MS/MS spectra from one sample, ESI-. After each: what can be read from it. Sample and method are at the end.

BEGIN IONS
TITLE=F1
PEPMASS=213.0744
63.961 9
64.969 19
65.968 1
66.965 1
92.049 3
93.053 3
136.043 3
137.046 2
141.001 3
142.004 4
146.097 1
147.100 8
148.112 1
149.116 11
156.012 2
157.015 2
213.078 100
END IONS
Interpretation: Small ions: 146.097 C10H12N-, 92.049 C6H6N-. The spectrum may be mixed. Retention 6.0 min. Energy setting: 35.

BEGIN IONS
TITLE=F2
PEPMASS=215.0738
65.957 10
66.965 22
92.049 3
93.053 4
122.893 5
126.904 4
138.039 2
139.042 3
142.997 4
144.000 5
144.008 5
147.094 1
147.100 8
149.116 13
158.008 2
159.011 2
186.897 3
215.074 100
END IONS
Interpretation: Unassigned. Retention 6.0 min. Energy setting: 35.

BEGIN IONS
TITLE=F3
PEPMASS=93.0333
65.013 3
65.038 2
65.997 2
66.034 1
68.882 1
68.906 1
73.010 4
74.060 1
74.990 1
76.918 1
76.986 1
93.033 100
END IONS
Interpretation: Losses from the precursor: CO to 65.038. Small ions: 65.038 C5H5-. Retention 6.0 min. Energy setting: 35.

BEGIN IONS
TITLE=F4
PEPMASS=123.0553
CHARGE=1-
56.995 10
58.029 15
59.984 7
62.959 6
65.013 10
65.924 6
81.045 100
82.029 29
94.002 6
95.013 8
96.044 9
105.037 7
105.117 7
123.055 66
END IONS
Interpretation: Losses from the precursor: C2H2O to 81.045. Small ions: 82.029 C4H4NO-, 81.045 C4H5N2-. The spectrum may be mixed. Retention 6.0 min. Energy setting: 35.

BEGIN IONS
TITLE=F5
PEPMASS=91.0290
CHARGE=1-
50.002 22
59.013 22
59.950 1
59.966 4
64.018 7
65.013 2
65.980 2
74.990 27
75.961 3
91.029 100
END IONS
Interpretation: Small ions: 64.018 C4H2N-. The spectrum may be mixed. Retention 6.0 min. Energy setting: 35.

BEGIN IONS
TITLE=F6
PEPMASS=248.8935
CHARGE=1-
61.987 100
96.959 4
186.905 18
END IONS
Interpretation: Likely inorganic or metal-containing ion. Retention 6.1 min. Energy setting: 35.

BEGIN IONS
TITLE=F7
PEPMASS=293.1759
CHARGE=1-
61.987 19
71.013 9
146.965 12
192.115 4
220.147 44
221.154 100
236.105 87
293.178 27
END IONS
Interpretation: The ion is C17H25O4-. A better scan would help confirm this. Retention 6.1 min. Energy setting: 35.

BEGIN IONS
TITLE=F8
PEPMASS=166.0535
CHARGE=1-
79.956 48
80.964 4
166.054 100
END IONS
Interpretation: Likely inorganic or metal-containing ion. Retention 6.1 min. Energy setting: 35.

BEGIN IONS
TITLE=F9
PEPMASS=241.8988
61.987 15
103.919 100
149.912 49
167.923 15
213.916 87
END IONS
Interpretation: Likely inorganic or metal-containing ion. Retention 6.1 min. Energy setting: 35.

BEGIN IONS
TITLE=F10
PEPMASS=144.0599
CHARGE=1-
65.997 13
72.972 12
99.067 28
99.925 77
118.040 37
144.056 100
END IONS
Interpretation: Not annotated. Retention 6.1 min. Energy setting: 35.

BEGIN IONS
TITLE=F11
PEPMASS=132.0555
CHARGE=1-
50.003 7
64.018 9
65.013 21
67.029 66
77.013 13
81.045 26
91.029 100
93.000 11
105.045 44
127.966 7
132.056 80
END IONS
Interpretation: Losses from the precursor: HCN to 105.045. Small ions: 105.045 C6H5N2-, 91.029 C5H3N2-, 64.018 C4H2N-. Retention 6.2 min. Energy setting: 35.

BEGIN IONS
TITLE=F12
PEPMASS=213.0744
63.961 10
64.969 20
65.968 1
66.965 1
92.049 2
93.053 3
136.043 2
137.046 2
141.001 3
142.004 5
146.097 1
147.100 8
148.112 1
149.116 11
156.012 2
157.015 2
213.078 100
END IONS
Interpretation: Small ions: 146.097 C10H12N-, 92.049 C6H6N-. The spectrum may be mixed. Retention 6.2 min. Energy setting: 35.

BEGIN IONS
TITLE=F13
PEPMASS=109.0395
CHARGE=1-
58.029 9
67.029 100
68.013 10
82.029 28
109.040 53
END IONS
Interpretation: Losses from the precursor: HCN to 82.029, C2H2O to 67.029. Small ions: 82.029 C4H4NO-, 68.013 C3H2NO-, 67.029 C3H3N2-. Retention 6.2 min. Energy setting: 35.

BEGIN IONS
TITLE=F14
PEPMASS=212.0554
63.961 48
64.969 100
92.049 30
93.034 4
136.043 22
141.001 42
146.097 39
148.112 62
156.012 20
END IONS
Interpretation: Tentative composition C9H10NO5-. The call may need more than this one scan. Retention 6.3 min. Energy setting: 35.

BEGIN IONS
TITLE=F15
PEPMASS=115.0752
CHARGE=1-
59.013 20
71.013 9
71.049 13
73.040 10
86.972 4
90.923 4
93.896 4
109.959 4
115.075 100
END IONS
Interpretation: Losses from the precursor: C4H8 to 59.013. Small ions: 73.040 C2H5N2O-, 71.013 C3H3O2-, 59.013 C2H3O2-. Retention 6.3 min. Energy setting: 35.

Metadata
Instrument: Q Exactive
Method: HILIC negative mode DDA
Dose: 90 nM
Material: marine particulate matter on filter
Setting: Puget Sound seawater, 8 m depth, summer
Time: 6 hours
Latitude and longitude as deposited: 48.15 N, 123.01 W
Treatment: 13C7,15N-labelled homarine
Project: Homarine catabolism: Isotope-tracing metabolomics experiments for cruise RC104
